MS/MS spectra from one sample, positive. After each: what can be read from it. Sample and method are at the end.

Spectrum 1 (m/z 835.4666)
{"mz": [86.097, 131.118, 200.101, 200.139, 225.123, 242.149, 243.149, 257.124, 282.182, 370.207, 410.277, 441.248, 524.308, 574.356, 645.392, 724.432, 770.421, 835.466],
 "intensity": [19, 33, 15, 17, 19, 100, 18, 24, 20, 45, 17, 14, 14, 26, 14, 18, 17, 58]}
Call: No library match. Formula: undetermined. By mass alone: 131.118 C6H15N2O+. Retention time: 3.9 min.

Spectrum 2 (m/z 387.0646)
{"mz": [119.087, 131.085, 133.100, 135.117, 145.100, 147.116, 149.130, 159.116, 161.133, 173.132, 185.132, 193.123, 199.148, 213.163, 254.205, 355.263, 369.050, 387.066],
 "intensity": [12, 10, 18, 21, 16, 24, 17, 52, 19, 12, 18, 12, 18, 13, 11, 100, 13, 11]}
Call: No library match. Formula: undetermined. By mass alone: 173.132 C13H17+, 135.117 C10H15+, 131.085 C10H11+. Retention time: 4.8 min.

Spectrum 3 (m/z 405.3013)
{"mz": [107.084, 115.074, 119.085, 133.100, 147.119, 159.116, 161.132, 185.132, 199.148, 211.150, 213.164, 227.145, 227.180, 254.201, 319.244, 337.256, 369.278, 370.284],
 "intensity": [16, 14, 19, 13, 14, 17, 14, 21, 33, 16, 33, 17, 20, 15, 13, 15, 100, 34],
 "ion": ["", "", "C9H11+", "", "", "C12H15+", "C12H17+", "C14H17+", "C15H19+", "", "C16H21+", "", "C17H23+", "", "", "", "C25H37O2+ (2 H2O lost)", ""]}
Call: [M+H-H2O]+ of C25H42O5; probably Cholic Acid, Methyl Ester, COC(=O)CCC(C)C1CCC2C3C(O)CC4CC(O)CCC4(C)C3CC(O)C12C or a near isomer. Class: Steroids and steroid derivatives. Retention time: 6.0 min.

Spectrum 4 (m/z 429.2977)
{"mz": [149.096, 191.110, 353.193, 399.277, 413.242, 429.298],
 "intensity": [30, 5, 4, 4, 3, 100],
 "ion": ["C10H13O+", "", "", "", "", "C25H42NaO4+ (precursor)"]}
Call: Best ion formula, uncertain: C25H42NaO4+. This ion alone may not settle the call. Retention time: 7.0 min.

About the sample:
Species: Mus musculus
MS platform: impact
Method: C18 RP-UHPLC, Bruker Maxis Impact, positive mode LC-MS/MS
Keywords: GNPS, Metabolomics, mus musculus
